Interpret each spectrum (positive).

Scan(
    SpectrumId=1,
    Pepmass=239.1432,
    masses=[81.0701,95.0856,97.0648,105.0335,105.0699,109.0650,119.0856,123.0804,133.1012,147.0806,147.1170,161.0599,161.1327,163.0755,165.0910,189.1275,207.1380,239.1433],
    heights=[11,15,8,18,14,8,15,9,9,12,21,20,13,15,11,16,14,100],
    annotation=["C6H9+","C7H11+","C6H9O+","C7H5O+","C8H9+","C7H9O+","C9H11+","C8H11O+","C10H13+","C10H11O+ (C7H8 lost)","C11H15+ (C6H4O lost)","","","","","C13H17O+ (C4H2 lost)","","precursor"]
)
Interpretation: Ion formula probably C17H19O+. Observed at 597 s.

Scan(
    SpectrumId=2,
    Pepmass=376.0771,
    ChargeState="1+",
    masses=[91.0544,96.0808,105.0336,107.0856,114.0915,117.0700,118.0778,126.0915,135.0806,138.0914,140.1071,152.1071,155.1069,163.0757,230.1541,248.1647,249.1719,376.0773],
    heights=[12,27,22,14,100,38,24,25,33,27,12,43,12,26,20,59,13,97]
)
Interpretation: By mass alone: 155.1069 C9H15O2+, 152.1071 C9H14NO+, 140.1071 C8H14NO+, 138.0914 C8H12NO+, 135.0806 C9H11O+, 126.0915 C7H12NO+, 117.0700 C9H9+, 114.0915 C6H12NO+, 107.0856 C8H11+, 96.0808 C6H10N+, 91.0544 C7H7+. No formula scored well. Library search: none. Observed at 598 s.

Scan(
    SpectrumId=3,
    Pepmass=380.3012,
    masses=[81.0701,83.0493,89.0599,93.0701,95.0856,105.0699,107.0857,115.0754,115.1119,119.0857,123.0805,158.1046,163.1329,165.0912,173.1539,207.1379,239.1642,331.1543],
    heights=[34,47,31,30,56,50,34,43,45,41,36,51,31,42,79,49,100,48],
    annotation=["C6H9+","C5H7O+","C4H9O2+","C7H9+","C7H11+","C8H9+","C8H11+","C6H11O2+","C7H15O+","C9H11+","C8H11O+","","C8H19O3+","C10H13O2+","C10H21O2+","C13H19O2+","",""]
)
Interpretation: Ion formula C19H42NO6+; adduct and structure open. This scan alone may not settle the call. Observed at 599 s.

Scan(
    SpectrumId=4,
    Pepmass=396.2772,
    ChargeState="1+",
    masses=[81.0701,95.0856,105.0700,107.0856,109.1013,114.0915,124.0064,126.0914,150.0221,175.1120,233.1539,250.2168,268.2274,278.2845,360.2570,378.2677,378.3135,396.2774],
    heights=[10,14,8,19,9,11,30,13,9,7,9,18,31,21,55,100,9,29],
    annotation=["C6H9+","C7H11+","C8H9+","C8H11+","C8H13+","C6H12NO+","C2H6NO3S+","C7H12NO+","C4H8NO3S+","C12H15O+","","C16H28NO+","C16H30NO2+","","C19H38NO3S+ (2 H2O lost)","C19H40NO4S+ (H2O lost)","","precursor"]
)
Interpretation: Ion C19H42NO5S+, likely [M+H]+ of C19H41NO5S; structure open. Observed at 600 s.

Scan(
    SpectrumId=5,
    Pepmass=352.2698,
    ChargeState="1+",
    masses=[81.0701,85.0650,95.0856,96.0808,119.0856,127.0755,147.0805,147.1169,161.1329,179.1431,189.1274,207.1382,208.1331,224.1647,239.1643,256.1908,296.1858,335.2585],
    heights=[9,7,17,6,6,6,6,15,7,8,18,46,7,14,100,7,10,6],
    annotation=["C6H9+","C5H9O+","C7H11+","C6H10N+","C9H11+","C7H11O2+","C10H11O+","C11H15+","C12H17+","C12H19O+","C13H17O+","","","","C14H23O3+","C14H26NO3+ (C3H12O3 lost)","",""]
)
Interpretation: Ion formula probably C17H38NO6+. This ion alone may not settle the call. Observed at 600 s.

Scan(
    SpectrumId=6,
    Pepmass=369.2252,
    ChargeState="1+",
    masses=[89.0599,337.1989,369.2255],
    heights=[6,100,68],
    annotation=["C4H9O2+","C17H30NaO5+ (CH4O lost)","precursor"]
)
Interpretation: Ion C18H34NaO6+, likely [M+Na]+ of C18H34O6; structure open. Observed at 601 s.

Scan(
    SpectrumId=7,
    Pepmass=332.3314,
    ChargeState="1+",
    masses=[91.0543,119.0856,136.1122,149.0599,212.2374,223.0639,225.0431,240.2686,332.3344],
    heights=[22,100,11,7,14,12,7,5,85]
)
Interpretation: Candidate ion formulas, none certain: C23H42N+ (score 0.54, explains 67%). Assuming C23H42N+: fragment formulas: 240.2686 C16H34N+, 212.2374 C14H30N+, 136.1122 C9H14N+, 119.0856 C9H11+, 91.0543 C7H7+. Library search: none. Observed at 604 s.

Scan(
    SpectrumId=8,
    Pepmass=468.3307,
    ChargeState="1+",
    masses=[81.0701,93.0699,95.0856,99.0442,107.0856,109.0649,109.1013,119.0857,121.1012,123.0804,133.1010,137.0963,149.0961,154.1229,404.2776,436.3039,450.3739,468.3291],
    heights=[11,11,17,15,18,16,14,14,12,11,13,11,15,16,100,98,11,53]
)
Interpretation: Neutral losses: CH4O to 436.3039. By mass alone: 154.1229 C9H16NO+, 149.0961 C10H13O+, 137.0963 C9H13O+, 133.1010 C10H13+, 123.0804 C8H11O+, 119.0857 C9H11+, 109.1013 C8H13+, 109.0649 C7H9O+, 107.0856 C8H11+, 99.0442 C5H7O2+, 95.0856 C7H11+, 93.0699 C7H9+, 81.0701 C6H9+. No formula scored well. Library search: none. Observed at 604 s.

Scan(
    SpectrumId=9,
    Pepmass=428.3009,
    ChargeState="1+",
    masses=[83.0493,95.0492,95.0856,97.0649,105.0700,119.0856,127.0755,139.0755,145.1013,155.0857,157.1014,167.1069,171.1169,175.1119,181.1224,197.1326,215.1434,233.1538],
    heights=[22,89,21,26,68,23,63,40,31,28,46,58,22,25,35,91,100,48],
    annotation=["C5H7O+","C6H7O+","C7H11+","C6H9O+","C8H9+","C9H11+","C7H11O2+","C8H11O2+","C11H13+","C12H11+","C12H13+","C10H15O2+","C13H15+","C12H15O+","C11H17O2+","C15H17+","C15H19O+","C15H21O2+"]
)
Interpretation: Ion formula probably C23H42NO6+. Observed at 604 s.

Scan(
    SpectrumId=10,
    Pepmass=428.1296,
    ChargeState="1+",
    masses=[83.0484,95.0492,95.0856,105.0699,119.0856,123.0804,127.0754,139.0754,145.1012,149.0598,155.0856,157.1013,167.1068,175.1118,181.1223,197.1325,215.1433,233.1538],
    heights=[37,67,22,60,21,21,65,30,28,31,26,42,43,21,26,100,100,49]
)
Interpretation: By mass alone: 167.1068 C10H15O2+, 157.1013 C12H13+, 155.0856 C12H11+, 145.1012 C11H13+, 139.0754 C8H11O2+, 127.0754 C7H11O2+, 123.0804 C8H11O+, 119.0856 C9H11+, 105.0699 C8H9+, 95.0856 C7H11+, 95.0492 C6H7O+. Candidate ion formulas, none certain: C17H22N3O10+ (score 0.28, explains 95%); C26H19FNO4+ (score 0.16, explains 90%). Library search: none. Observed at 605 s.

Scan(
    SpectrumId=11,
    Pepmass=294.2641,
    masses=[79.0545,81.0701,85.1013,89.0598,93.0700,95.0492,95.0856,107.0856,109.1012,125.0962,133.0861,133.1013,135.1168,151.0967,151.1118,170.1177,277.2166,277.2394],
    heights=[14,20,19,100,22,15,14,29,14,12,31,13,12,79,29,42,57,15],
    annotation=["C6H7+","C6H9+","C6H13+","","C7H9+","C6H7O+","C7H11+","C8H11+","C8H13+","C8H13O+","","C10H13+","C10H15+","C6H15O4+","C10H15O+","","",""]
)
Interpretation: Tentatively 2-[2-(2-nonoxyethoxy)ethoxy]ethanol, CCCCCCCCCOCCOCCOCCO or a related isomer (C15H32O4, [M+NH4]+). Observed at 607 s.
Possible structures for C15H32O4 [M+NH4]+ (probability): 2-[2-(2-nonoxyethoxy)ethoxy]ethanol, CCCCCCCCCOCCOCCOCCO (22%) | 2-[2-(2-nonan-2-yloxyethoxy)ethoxy]ethanol, CCCCCCCC(C)OCCOCCOCCO (3%) | not listed (75%)

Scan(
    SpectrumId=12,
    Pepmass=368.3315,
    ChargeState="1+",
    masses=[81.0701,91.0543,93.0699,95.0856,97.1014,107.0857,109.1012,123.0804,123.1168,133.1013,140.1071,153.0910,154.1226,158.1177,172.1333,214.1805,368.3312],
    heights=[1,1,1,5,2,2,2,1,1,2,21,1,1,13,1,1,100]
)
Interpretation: By mass alone: 158.1177 C8H16NO2+, 154.1226 C9H16NO+, 140.1071 C8H14NO+, 133.1013 C10H13+, 123.1168 C9H15+, 109.1012 C8H13+, 107.0857 C8H11+, 97.1014 C7H13+, 95.0856 C7H11+, 93.0699 C7H9+, 91.0543 C7H7+, 81.0701 C6H9+. No formula scored well. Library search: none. Observed at 608 s.

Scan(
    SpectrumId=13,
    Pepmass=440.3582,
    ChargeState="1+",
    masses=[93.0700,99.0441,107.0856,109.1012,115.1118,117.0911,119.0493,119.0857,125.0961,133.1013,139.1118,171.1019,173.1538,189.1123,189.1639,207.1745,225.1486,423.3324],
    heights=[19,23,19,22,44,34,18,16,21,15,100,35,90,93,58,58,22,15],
    annotation=["C7H9+","C5H7O2+","C8H11+","C8H13+","C7H15O+","C6H13O2+","C8H7O+","C9H11+","C8H13O+","C10H13+","C9H15O+","C9H15O3+","C10H21O2+","C9H17O4+","C14H21+","C14H23O+","C13H21O3+","C22H47O7+ (NH3 lost)"]
)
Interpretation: Ion C22H50NO7+, likely [M+NH4]+ of C22H46O7; structure open. Likely class: Organooxygen compounds. This scan alone may not settle the call. Observed at 609 s.
Possible structures for C22H46O7 [M+NH4]+ (probability): CCCCCCCCCCOCCOCCOCCOCCOCCOCCO (39%) | CC(C)CCCCCCCOCCOCCOCCOCCOCCOCCO (4%) | not listed (57%)

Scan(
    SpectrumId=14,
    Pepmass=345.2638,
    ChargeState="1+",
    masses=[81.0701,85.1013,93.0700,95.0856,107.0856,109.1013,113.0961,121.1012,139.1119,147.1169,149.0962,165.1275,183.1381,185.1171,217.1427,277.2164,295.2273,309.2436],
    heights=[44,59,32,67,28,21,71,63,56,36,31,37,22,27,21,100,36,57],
    annotation=["C6H9+","C6H13+","C7H9+","C7H11+","C8H11+","C8H13+","C7H13O+","","C9H15O+","C11H15+","C10H13O+","C11H17O+","C11H19O2+","C10H17O3+","C11H21O4+","C18H29O2+ (CH8O3 lost)","C18H31O3+ (CH6O2 lost)","C19H33O3+ (2 H2O lost)"]
)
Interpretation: Tentatively the lipid FA 18:1;O3 methyl ester (C19H36O5, [M+H]+). Observed at 610 s.

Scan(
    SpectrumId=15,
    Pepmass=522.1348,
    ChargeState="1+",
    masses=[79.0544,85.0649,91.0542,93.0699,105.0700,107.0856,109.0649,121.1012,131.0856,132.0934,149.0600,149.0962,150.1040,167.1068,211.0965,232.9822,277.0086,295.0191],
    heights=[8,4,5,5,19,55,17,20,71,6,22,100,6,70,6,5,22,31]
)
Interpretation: By mass alone: 167.1068 C10H15O2+, 149.0962 C10H13O+, 131.0856 C10H11+, 109.0649 C7H9O+, 107.0856 C8H11+, 105.0700 C8H9+, 93.0699 C7H9+, 91.0542 C7H7+, 79.0544 C6H7+. Candidate ion formulas, none certain: C18H30NNaO13P+ (score 0.17, explains 100%). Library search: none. Observed at 612 s.

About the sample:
Source given for the study: environmental samples
Acquired on: Q Exactive
Preparation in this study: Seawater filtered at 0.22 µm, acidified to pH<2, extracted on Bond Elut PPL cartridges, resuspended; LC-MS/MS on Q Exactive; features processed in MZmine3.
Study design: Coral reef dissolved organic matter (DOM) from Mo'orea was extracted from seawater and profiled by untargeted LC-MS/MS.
Setting: coral reef, Mo'orea
Material: seawater DOM (PPL extract)
Method: Q Exactive LC-MS/MS, PPL extract
Data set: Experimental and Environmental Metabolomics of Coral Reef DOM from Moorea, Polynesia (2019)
